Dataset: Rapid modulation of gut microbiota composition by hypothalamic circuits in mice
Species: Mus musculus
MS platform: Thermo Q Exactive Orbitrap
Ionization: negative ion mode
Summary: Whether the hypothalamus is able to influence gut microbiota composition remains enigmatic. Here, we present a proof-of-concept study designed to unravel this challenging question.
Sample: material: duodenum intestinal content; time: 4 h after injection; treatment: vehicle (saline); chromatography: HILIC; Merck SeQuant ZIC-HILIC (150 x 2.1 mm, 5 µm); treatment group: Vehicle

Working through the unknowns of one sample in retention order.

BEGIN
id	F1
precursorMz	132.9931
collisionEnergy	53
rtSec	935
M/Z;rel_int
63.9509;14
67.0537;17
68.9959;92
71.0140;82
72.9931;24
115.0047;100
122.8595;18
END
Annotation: Low-mass fragments fit 71.0140 C3H3O2-. No confident formula. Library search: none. The spectrum may be mixed.

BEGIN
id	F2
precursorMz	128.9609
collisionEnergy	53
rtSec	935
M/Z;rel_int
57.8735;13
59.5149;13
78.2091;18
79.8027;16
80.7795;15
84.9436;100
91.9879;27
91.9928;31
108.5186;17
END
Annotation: Likely inorganic or metal-containing ion. A better scan would help confirm this. The spectrum may be mixed.

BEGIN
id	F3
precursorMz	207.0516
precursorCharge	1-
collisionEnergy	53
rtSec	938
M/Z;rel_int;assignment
59.0138;28;C2H3O2-
73.0297;100;C3H5O2-
91.9905;41;
161.0470;24;
END
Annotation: Best ion formula, uncertain: C7H11O7-. A better scan would help confirm this.

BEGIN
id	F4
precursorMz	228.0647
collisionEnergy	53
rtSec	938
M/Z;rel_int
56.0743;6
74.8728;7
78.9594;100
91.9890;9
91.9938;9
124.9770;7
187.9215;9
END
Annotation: Candidate ion formulas, none certain: C6H15NO6P- (score 0.14, explains 38%). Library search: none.

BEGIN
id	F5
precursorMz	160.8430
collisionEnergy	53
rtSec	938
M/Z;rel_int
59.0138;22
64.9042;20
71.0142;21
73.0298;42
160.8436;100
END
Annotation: Likely inorganic or metal-containing ion. A better scan would help confirm this. The spectrum may be mixed.

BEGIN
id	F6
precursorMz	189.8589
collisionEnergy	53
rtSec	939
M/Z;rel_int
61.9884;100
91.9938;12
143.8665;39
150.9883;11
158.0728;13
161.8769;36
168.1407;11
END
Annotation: Likely inorganic or metal-containing ion. A better scan would help confirm this.

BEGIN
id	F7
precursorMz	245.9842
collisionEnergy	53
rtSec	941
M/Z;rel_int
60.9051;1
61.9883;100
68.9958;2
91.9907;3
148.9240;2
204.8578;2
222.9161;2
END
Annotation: Candidate ion formulas, none certain: C4H9NO7PS- (score 0.34, explains 64%). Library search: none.

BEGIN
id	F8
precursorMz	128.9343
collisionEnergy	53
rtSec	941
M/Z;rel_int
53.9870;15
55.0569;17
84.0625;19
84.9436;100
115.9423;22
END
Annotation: Likely inorganic or metal-containing ion.
